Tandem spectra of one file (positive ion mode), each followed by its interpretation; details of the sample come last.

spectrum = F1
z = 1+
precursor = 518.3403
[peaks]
279.9885,4
284.7450,4
305.8159,4
333.1169,8
370.1122,4
371.0512,5
389.1888,100 C22H30O4P+
398.7413,4
445.2516,83 C26H38O4P+ (loss of C4H11N)
459.8872,4
489.7196,5
492.1366,4
501.3126,36 C30H46O4P+ (loss of NH3)
504.1773,4
//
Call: Tentative composition C30H49NO4P+. This ion alone may not settle the call. Elutes at 11.3 min.

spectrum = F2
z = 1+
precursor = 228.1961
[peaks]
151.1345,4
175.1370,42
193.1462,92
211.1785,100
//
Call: Ion formula C13H26NO2+; adduct and structure open. Elutes at 10.2 min.

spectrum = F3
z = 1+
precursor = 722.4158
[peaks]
191.1438,2 C13H19O+
213.1259,16 C13H18NaO+
532.2800,46
722.4167,100 C42H57N3NaO6+ (precursor)
//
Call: Tentatively Antioxidant TH-1790, Cc1cc(C(C)(C)C)c(O)c(C)c1Cn1c(=O)n(Cc2c(C)cc(C(C)(C)C)c(O)c2C)c(=O)n(Cc2c(C)cc(C(C)(C)C)c(O)c2C)c1=O (C42H57N3O6, [M+Na]+). Class: Benzene and substituted derivatives. Elutes at 10.6 min.
Possible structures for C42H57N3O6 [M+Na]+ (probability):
0.57 Antioxidant TH-1790, Cc1cc(C(C)(C)C)c(O)c(C)c1Cn1c(=O)n(Cc2c(C)cc(C(C)(C)C)c(O)c2C)c(=O)n(Cc2c(C)cc(C(C)(C)C)c(O)c2C)c1=O
0.04 CCc1cc(Cn2c(=O)n(Cc3cc(CC)c(O)c(C(C)(C)C)c3)c(=O)n(Cc3cc(CC)c(O)c(C(C)(C)C)c3)c2=O)cc(C(C)(C)C)c1O
0.04 CC(C)c1cc(Cn2c(=O)n(Cc3cc(C(C)C)c(O)c(C(C)C)c3)c(=O)n(Cc3cc(C(C)C)c(O)c(C(C)C)c3)c2=O)cc(C(C)C)c1O
0.35 none of these

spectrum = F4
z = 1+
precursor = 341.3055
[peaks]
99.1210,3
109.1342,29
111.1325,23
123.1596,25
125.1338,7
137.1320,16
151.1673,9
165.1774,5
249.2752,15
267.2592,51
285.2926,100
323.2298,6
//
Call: Tentative composition C21H41O3+. A better scan would help confirm this. Elutes at 11.6 min.

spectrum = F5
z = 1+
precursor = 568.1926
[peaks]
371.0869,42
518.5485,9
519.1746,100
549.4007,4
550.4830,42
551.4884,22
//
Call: Likely siloxane background ion. A better scan would help confirm this. Elutes at 11.2 min.

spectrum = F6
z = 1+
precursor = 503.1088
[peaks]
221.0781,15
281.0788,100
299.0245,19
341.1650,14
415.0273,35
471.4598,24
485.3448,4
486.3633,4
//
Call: Likely siloxane background ion. A better scan would help confirm this. Elutes at 11.2 min.

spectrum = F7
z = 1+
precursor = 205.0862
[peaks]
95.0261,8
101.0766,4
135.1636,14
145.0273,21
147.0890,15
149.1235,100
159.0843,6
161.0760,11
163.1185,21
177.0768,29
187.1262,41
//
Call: Tentative composition C12H13O3+. A better scan would help confirm this. Much of the strong signal is not assigned to this ion. Elutes at 11.6 min.

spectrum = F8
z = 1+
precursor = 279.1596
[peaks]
149.0237,100 C8H5O3+
279.1574,10 C16H23O4+ (precursor)
//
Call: [M+H]+ of C16H22O4; a weak lead is Dibutyl phthalate, CCCCOC(=O)c1ccccc1C(=O)OCCCC or something close to it. Elutes at 10.9 min.
Possible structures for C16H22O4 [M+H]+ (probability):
0.51 Dibutyl phthalate, CCCCOC(=O)c1ccccc1C(=O)OCCCC
0.07 Diisobutyl phthalate, CC(C)COC(=O)c1ccccc1C(=O)OCC(C)C
0.05 MEHP, CCCCC(CC)COC(=O)c1ccccc1C(=O)O
0.37 none of these

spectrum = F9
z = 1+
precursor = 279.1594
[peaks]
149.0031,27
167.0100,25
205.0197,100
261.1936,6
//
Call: Ion formula C16H23O4+; adduct and structure open. A better scan would help confirm this. Much of the strong signal is not assigned to this ion. Elutes at 11.7 min.

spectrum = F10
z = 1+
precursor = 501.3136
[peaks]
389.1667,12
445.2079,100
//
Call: Tentative composition C30H46O4P+. A better scan would help confirm this. Much of the strong signal is not assigned to this ion. Elutes at 11.5 min.

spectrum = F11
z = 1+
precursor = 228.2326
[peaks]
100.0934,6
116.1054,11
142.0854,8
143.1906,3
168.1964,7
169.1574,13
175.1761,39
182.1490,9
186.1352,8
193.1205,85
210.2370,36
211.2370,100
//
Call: Tentative composition C14H30NO+. A better scan would help confirm this. Elutes at 10.4 min.

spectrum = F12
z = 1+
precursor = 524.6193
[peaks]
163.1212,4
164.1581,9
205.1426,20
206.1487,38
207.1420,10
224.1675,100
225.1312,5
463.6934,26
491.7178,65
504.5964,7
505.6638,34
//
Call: Likely inorganic or metal-containing ion. A better scan would help confirm this. Elutes at 11.8 min.

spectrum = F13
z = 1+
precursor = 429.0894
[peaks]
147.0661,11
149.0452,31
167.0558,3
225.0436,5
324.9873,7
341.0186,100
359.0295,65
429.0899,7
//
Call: Likely siloxane background ion. Elutes at 11.9 min.

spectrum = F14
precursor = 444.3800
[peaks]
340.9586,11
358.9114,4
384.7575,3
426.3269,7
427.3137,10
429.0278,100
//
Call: Likely siloxane background ion. A better scan would help confirm this. Elutes at 10.2 min.

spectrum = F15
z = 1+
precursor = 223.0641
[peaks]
207.0332,100 C10H8ClN2O+ (loss of CH4)
209.0123,19
223.0647,81 C11H12ClN2O+ (precursor)
//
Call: Tentative composition C11H12ClN2O+. A better scan would help confirm this. Elutes at 10.2 min.

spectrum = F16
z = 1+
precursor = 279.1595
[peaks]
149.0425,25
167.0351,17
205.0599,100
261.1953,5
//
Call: Ion formula C16H23O4+; adduct and structure open. A better scan would help confirm this. Much of the strong signal is not assigned to this ion. Elutes at 11.3 min.

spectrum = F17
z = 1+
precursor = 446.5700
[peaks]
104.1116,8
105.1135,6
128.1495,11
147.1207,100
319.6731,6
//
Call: Likely siloxane background ion. A better scan would help confirm this. Elutes at 11.7 min.

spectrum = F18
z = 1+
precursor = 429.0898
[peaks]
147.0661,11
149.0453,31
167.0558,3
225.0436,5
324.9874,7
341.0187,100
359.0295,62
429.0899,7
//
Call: Likely siloxane background ion. Elutes at 10.2 min.

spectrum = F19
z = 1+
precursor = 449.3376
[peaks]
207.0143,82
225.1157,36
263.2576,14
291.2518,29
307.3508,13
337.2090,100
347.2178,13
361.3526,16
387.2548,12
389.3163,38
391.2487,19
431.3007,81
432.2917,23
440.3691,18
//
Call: Tentative composition C26H45N2O4+. A better scan would help confirm this. Elutes at 11.4 min.

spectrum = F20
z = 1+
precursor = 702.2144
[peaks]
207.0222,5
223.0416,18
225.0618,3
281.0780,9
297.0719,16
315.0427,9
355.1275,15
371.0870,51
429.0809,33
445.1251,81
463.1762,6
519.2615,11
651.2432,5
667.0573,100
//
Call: Likely siloxane background ion. A better scan would help confirm this. Elutes at 12.0 min.

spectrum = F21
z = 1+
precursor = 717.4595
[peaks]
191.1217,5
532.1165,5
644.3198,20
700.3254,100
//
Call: Tentative composition C42H61N4O6+. A better scan would help confirm this. Much of the strong signal is not assigned to this ion. Elutes at 10.7 min.

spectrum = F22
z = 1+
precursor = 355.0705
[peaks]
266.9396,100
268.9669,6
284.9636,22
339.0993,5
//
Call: Likely inorganic or metal-containing ion. Elutes at 11.9 min.

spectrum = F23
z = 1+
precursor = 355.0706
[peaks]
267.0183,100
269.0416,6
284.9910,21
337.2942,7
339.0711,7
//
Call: Likely siloxane background ion. A better scan would help confirm this. Elutes at 11.1 min.

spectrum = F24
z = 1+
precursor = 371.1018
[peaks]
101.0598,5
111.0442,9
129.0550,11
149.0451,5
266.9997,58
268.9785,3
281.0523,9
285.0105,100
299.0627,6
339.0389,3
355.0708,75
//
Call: Fragments with one fitting formula: 129.0550 C6H9O3+, 111.0442 C6H7O2+, 101.0598 C5H9O2+. Elutes at 11.9 min.

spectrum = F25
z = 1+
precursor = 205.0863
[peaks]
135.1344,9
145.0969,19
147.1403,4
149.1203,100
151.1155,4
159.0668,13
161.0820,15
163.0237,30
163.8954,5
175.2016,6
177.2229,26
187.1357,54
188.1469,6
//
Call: Tentative composition C12H13O3+. A better scan would help confirm this. Much of the strong signal is not assigned to this ion. Elutes at 10.4 min.

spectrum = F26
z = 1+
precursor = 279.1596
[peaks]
149.0237,100 C8H5O3+
279.1572,8 C16H23O4+ (precursor)
//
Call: C16H23O4+; most likely C16H22O4 as [M+H]+. No structure assigned. A better scan would help confirm this. Elutes at 10.4 min.
Possible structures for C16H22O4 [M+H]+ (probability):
0.26 Dibutyl phthalate, CCCCOC(=O)c1ccccc1C(=O)OCCCC
0.05 Octyl hydrogen phthalate, CCCCCCCCOC(=O)c1ccccc1C(=O)O
0.04 Diisobutyl phthalate, CC(C)COC(=O)c1ccccc1C(=O)OCC(C)C
0.65 none of these

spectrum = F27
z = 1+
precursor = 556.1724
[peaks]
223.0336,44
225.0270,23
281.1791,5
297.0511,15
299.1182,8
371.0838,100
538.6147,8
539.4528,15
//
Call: Likely siloxane background ion. A better scan would help confirm this. Elutes at 11.2 min.

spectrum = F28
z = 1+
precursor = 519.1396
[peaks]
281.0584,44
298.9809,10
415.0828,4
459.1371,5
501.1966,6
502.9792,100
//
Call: Likely siloxane background ion. A better scan would help confirm this. Elutes at 11.2 min.

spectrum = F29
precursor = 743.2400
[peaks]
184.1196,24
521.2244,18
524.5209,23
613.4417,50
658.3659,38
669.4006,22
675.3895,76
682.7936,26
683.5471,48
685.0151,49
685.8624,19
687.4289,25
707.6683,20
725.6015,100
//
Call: Tentative composition C33H43O19+. Much of the strong signal is not assigned to this ion. Elutes at 11.8 min.

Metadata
Source: Homo sapiens
Acquired on: LTQ Velos ETD
Method: LC-MS/MS lipidomics, positive mode
Material: cerebrospinal fluid
Clinical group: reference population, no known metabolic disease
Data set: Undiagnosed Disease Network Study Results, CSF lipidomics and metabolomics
